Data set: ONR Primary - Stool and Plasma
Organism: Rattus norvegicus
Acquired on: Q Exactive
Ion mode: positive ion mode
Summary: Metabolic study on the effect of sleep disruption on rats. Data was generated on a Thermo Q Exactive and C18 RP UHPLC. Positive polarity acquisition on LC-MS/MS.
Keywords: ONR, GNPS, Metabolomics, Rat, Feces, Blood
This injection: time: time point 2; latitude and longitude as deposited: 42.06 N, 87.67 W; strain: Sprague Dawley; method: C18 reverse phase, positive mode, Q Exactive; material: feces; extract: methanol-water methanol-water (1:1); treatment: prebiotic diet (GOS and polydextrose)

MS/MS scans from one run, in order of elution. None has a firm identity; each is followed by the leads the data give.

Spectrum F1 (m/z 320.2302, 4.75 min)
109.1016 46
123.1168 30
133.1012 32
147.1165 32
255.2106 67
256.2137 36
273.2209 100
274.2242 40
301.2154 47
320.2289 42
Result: Ion formula probably C20H31O3+. What was isolated is the M+1 isotope of that ion. Confidence 0.85.

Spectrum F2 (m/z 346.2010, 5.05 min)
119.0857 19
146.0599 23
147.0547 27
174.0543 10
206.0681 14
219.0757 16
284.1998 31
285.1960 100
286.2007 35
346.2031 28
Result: Ion formula probably C20H28NO4+.

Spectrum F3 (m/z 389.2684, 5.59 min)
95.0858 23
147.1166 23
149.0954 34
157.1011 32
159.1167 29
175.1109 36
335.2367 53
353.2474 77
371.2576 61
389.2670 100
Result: Ion C24H37O4+, likely [M+H]+ of C24H36O4; structure open. Likely class: Steroids and steroid derivatives. Confidence 0.87.
Chance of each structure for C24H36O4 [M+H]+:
10% 3,6-Diketocholanic acid, CC(CCC(=O)O)C1CCC2C3CC(=O)C4CC(=O)CCC4(C)C3CCC12C
10% 3beta-Hydroxy-7-oxochol-5-en-24-oic Acid, CC(CCC(=O)O)C1CCC2C3C(=O)C=C4CC(O)CCC4(C)C3CCC12C
5% 3beta-Hydroxy-11-oxo-5beta-chol-8-en-24-oic Acid, CC(CCC(=O)O)C1CCC2C3=C(C(=O)CC21C)C1(C)CCC(O)CC1CC3
75% other
Assigned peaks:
95.0858 C7H11+
147.1166 C11H15+
149.0954 C10H13O+
157.1011 C12H13+
159.1167 C12H15+
335.2367 C24H31O+ (3 H2O lost)
353.2474 C24H33O2+ (2 H2O lost)
371.2576 C24H35O3+ (H2O lost)
389.2670 C24H37O4+ precursor

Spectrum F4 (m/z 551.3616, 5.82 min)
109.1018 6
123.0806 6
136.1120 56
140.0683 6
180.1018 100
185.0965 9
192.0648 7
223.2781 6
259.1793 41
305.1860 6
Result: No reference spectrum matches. No confident formula. Fragments with one fitting formula: 136.1120 C9H14N+, 123.0806 C8H11O+, 109.1018 C8H13+.

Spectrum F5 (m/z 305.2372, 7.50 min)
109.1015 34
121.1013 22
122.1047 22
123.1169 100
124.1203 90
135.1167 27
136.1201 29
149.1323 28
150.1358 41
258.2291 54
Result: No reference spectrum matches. No confident formula.
